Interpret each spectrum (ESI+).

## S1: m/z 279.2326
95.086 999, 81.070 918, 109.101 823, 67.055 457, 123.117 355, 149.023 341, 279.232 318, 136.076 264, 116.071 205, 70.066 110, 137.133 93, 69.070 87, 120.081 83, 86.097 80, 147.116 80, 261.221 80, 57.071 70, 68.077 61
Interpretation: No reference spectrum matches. No formula scored well. Small ions: 147.116 C11H15+, 137.133 C10H17+, 123.117 C9H15+, 109.101 C8H13+, 95.086 C7H11+, 86.097 C5H12N+, 81.070 C6H9+, 70.066 C4H8N+, 69.070 C5H9+, 67.055 C5H7+, 57.071 C4H9+. RT 36 s.

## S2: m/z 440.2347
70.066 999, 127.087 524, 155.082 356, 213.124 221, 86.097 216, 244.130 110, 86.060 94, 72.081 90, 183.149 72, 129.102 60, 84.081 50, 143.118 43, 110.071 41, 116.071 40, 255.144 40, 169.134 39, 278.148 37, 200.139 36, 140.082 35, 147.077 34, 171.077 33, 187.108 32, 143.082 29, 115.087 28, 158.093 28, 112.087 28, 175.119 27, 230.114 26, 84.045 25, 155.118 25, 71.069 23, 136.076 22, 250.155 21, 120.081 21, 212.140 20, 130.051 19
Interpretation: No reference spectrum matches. No formula scored well. Small ions: 155.082 C7H11N2O2+, 129.102 C6H13N2O+, 127.087 C6H11N2O+, 86.097 C5H12N+, 86.060 C4H8NO+, 72.081 C4H10N+, 70.066 C4H8N+. Commonly read as 86.097 (leucine or isoleucine immonium), 70.066 (proline immonium), though other structures fit. RT 92 s.

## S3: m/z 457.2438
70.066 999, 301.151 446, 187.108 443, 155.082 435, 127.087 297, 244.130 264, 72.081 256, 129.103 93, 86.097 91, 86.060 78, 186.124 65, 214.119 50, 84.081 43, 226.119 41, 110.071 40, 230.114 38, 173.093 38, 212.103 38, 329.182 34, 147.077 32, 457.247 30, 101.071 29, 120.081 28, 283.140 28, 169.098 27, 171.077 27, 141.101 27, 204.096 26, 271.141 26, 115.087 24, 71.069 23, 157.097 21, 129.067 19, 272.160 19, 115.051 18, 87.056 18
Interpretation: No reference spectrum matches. No formula scored well. Small ions: 155.082 C7H11N2O2+, 129.103 C6H13N2O+, 127.087 C6H11N2O+, 86.097 C5H12N+, 86.060 C4H8NO+, 72.081 C4H10N+, 70.066 C4H8N+. Commonly read as 70.066 (proline immonium), though other structures fit. RT 95 s.

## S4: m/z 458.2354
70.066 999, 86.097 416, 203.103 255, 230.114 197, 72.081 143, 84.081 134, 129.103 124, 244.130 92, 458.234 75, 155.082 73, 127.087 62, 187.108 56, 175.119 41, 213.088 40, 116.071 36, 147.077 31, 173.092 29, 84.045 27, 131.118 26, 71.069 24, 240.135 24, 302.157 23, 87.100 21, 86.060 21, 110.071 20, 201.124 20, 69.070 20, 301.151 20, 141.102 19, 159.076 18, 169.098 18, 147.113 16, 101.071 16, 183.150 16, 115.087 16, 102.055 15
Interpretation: Ion formula probably C18H32N7O7+. Another ion of the same compound would help confirm this. Confidence 0.58. RT 97 s.
Peak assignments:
70.066 C4H8N+
72.081 C4H10N+
84.081 C5H10N+
86.097 C5H12N+
127.087 C6H11N2O+
129.103 C6H13N2O+
155.082 C7H11N2O2+
175.119 C6H15N4O2+
187.108 C8H15N2O3+
203.103 C8H15N2O4+
230.114 C9H16N3O4+
458.234 precursor

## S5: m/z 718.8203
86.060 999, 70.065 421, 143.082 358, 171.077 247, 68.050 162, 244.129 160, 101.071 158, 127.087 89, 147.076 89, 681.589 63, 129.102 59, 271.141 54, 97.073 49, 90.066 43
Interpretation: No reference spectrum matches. No formula scored well. Small ions: 171.077 C7H11N2O3+, 147.076 C5H11N2O3+, 143.082 C6H11N2O2+, 127.087 C6H11N2O+, 101.071 C4H9N2O+, 86.060 C4H8NO+, 70.065 C4H8N+, 68.050 C4H6N+. Commonly read as 70.065 (proline immonium), though other structures fit. RT 97 s.

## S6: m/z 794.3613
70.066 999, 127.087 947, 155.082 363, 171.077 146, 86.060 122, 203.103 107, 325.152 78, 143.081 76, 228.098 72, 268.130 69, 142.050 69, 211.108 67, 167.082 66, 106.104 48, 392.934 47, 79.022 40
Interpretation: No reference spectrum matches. No formula scored well. Small ions: 171.077 C7H11N2O3+, 155.082 C7H11N2O2+, 143.081 C6H11N2O2+, 142.050 C6H8NO3+, 127.087 C6H11N2O+, 86.060 C4H8NO+, 70.066 C4H8N+. Commonly read as 70.066 (proline immonium), though other structures fit. RT 98 s.

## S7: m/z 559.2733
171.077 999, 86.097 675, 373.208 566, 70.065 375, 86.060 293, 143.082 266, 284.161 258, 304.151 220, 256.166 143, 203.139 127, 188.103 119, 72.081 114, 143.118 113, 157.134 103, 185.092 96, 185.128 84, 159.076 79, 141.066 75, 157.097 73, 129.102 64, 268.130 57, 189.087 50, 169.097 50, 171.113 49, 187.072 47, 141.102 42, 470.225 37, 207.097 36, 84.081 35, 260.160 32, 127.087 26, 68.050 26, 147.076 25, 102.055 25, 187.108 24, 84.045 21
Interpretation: Ion C23H39N6O10+, likely [M+H]+ of C23H38N6O10; structure open. Class: Carboxylic acids and derivatives. Confidence 0.89. RT 112 s.
Peak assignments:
70.065 C4H8N+
72.081 C4H10N+
86.060 C4H8NO+
86.097 C5H12N+
129.102 C6H13N2O+
141.066 C6H9N2O2+
141.102 C7H13N2O+
143.082 C6H11N2O2+
143.118 C7H15N2O+
157.097 C7H13N2O2+
157.134 C8H17N2O+
159.076 C6H11N2O3+
169.097 C8H13N2O2+
171.077 C7H11N2O3+
171.113 C8H15N2O2+
185.092 C8H13N2O3+
185.128 C9H17N2O2+
187.072 C7H11N2O4+
188.103 C7H14N3O3+
189.087 C7H13N2O4+
203.139 C9H19N2O3+
256.166 C12H22N3O3+
268.130 C12H18N3O4+
284.161 C13H22N3O4+
304.151 C12H22N3O6+

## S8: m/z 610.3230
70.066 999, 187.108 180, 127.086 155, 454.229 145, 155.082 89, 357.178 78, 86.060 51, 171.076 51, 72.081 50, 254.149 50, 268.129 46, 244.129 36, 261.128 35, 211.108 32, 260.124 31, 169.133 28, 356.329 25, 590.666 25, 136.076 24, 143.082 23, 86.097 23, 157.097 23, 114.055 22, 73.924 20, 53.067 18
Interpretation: Ion formula probably C27H44N7O9+. Class: Polypeptides. Confidence 0.72. RT 127 s.
Peak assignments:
70.066 C4H8N+
72.081 C4H10N+
86.060 C4H8NO+
127.086 C6H11N2O+
155.082 C7H11N2O2+
171.076 C7H11N2O3+
187.108 C8H15N2O3+
268.129 C12H18N3O4+
357.178 C15H25N4O6+
454.229 C20H32N5O7+

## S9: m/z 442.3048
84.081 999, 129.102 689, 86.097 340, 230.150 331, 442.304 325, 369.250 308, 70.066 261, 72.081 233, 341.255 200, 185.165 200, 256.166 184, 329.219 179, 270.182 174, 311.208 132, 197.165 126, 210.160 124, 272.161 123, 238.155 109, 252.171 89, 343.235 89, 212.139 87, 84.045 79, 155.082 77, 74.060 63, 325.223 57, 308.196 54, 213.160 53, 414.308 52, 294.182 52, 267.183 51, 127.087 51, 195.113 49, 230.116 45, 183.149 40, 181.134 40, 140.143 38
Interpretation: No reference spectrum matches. Candidate ion formulas, none certain: C21H40N5O5+, score 0.31. Small ions: 155.082 C7H11N2O2+, 129.102 C6H13N2O+, 127.087 C6H11N2O+, 86.097 C5H12N+, 84.081 C5H10N+, 84.045 C4H6NO+, 74.060 C3H8NO+, 72.081 C4H10N+, 70.066 C4H8N+. Commonly read as 86.097 (leucine or isoleucine immonium), 84.081 (lysine or pipecolate immonium), 70.066 (proline immonium), though other structures fit. RT 132 s.

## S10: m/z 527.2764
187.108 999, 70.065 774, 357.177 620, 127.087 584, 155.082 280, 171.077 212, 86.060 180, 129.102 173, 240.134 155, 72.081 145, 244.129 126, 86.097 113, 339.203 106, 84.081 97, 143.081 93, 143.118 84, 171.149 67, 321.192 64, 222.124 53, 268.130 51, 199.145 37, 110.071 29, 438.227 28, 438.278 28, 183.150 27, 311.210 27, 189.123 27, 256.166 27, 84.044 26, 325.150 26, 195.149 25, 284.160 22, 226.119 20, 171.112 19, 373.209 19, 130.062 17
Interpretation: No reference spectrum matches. No formula scored well. Small ions: 171.077 C7H11N2O3+, 155.082 C7H11N2O2+, 143.118 C7H15N2O+, 143.081 C6H11N2O2+, 127.087 C6H11N2O+, 86.097 C5H12N+, 86.060 C4H8NO+, 84.081 C5H10N+, 72.081 C4H10N+, 70.065 C4H8N+. Commonly read as 70.065 (proline immonium), though other structures fit. RT 143 s.

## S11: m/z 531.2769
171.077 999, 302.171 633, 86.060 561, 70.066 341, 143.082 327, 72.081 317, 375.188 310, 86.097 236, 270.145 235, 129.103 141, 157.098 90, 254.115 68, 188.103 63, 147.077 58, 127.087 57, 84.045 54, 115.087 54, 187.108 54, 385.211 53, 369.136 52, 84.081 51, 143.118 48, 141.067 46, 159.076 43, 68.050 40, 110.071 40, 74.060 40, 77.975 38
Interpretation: Ion formula probably C22H39N6O9+. Another ion of the same compound would help confirm this. Confidence 0.83. RT 156 s.
Peak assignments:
68.050 C4H6N+
70.066 C4H8N+
72.081 C4H10N+
84.045 C4H6NO+
84.081 C5H10N+
86.060 C4H8NO+
86.097 C5H12N+
115.087 C5H11N2O+
127.087 C6H11N2O+
129.103 C6H13N2O+
143.082 C6H11N2O2+
143.118 C7H15N2O+
147.077 C5H11N2O3+
157.098 C7H13N2O2+
159.076 C6H11N2O3+
171.077 C7H11N2O3+
187.108 C8H15N2O3+
188.103 C7H14N3O3+
254.115 C11H16N3O4+
270.145 C12H20N3O4+
302.171 C13H24N3O5+
369.136 C10H21N6O9+
375.188 C15H27N4O7+

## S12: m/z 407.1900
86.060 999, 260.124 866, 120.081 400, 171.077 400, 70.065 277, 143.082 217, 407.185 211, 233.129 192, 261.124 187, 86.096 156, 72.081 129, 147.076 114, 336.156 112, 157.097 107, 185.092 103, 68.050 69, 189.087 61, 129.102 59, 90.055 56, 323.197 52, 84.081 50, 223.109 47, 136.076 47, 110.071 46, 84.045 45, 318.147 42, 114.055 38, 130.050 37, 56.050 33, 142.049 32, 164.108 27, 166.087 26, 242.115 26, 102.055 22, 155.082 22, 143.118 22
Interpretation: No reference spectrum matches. No formula scored well. Small ions: 171.077 C7H11N2O3+, 157.097 C7H13N2O2+, 147.076 C5H11N2O3+, 143.082 C6H11N2O2+, 120.081 C8H10N+, 90.055 C3H8NO2+, 86.096 C5H12N+, 86.060 C4H8NO+, 72.081 C4H10N+, 70.065 C4H8N+, 68.050 C4H6N+. Commonly read as 120.081 (phenylalanine immonium), 86.096 (leucine or isoleucine immonium), 70.065 (proline immonium), though other structures fit. RT 162 s.

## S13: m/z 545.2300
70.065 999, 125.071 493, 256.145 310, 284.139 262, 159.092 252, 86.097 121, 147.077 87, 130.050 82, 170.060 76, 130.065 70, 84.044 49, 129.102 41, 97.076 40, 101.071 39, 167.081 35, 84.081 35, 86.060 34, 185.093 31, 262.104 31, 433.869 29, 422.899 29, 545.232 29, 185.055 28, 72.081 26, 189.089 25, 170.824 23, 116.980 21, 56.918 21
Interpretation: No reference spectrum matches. Candidate ion formulas, none certain: C19H37N4O14+, score 0.34. Small ions: 159.092 C10H11N2+, 147.077 C5H11N2O3+, 130.065 C9H8N+, 130.050 C5H8NO3+, 125.071 C6H9N2O+, 86.097 C5H12N+, 70.065 C4H8N+. Commonly read as 159.092 (tryptophan immonium), 70.065 (proline immonium), though other structures fit. RT 180 s.

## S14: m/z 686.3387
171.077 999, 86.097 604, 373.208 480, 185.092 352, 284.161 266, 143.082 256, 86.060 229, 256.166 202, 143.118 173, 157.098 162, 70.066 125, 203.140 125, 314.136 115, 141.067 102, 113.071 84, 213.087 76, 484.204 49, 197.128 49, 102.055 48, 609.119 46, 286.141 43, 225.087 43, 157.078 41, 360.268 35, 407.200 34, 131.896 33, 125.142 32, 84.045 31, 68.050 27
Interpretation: Ion C29H48N7O12+, likely [M+H]+ of C29H47N7O12; structure open. Confidence 0.71. RT 195 s.
Peak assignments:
70.066 C4H8N+
86.060 C4H8NO+
86.097 C5H12N+
102.055 C4H8NO2+
113.071 C5H9N2O+
141.067 C6H9N2O2+
143.082 C6H11N2O2+
143.118 C7H15N2O+
157.098 C7H13N2O2+
171.077 C7H11N2O3+
185.092 C8H13N2O3+
203.140 C9H19N2O3+
213.087 C9H13N2O4+
225.087 C10H13N2O4+
256.166 C12H22N3O3+
484.204 C20H30N5O9+

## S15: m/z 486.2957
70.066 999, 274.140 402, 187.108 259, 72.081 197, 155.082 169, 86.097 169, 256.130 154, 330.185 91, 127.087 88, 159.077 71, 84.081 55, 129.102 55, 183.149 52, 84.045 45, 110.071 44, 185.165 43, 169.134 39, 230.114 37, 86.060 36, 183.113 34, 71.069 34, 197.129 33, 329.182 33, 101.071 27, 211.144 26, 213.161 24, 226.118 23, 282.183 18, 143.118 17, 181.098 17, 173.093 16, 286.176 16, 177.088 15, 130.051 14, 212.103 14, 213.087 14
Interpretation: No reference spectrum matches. Candidate ion formulas, none certain: C27H40N3O5+, score 0.09. Small ions: 159.077 C6H11N2O3+, 155.082 C7H11N2O2+, 129.102 C6H13N2O+, 127.087 C6H11N2O+, 86.097 C5H12N+, 84.081 C5H10N+, 72.081 C4H10N+, 70.066 C4H8N+. Commonly read as 86.097 (leucine or isoleucine immonium), 70.066 (proline immonium), though other structures fit. RT 211 s.

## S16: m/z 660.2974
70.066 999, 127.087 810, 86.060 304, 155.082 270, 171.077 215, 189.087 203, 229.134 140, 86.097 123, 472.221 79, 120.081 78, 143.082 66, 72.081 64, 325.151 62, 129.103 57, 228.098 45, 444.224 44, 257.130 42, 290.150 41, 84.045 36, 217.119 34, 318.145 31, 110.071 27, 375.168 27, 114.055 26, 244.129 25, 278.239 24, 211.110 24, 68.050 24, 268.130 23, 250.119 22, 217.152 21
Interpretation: Ion formula probably C30H42N7O10+. Confidence 0.59. RT 245 s.
Peak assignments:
70.066 C4H8N+
72.081 C4H10N+
86.060 C4H8NO+
86.097 C5H12N+
120.081 C8H10N+
127.087 C6H11N2O+
129.103 C6H13N2O+
143.082 C6H11N2O2+
155.082 C7H11N2O2+
171.077 C7H11N2O3+
189.087 C7H13N2O4+
229.134 C14H17N2O+
257.130 C15H17N2O2+
290.150 C15H20N3O3+
325.151 C14H21N4O5+

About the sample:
MS platform: Q Exactive
Study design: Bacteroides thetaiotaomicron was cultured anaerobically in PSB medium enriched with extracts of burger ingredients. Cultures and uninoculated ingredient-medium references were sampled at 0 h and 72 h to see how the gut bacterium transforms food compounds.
This injection: medium: PSB; extract: C18 SPE, methanol-water (1:1); treatment: no food extract (control); run type: medium control; method: C18 reverse phase, positive mode, Q Exactive; time: 72 h
Data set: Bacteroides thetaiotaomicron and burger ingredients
